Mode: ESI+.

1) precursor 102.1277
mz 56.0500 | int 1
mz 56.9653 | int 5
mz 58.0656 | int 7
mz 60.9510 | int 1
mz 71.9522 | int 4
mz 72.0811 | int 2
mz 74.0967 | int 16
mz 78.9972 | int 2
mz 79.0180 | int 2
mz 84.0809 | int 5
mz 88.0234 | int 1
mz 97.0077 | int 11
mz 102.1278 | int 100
C6H16N+; most likely C6H15N as [M+H]+. No structure assigned. Observed at 0.3 min.

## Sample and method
Source given for the study: environmental samples
Acquired on: Q Exactive
Study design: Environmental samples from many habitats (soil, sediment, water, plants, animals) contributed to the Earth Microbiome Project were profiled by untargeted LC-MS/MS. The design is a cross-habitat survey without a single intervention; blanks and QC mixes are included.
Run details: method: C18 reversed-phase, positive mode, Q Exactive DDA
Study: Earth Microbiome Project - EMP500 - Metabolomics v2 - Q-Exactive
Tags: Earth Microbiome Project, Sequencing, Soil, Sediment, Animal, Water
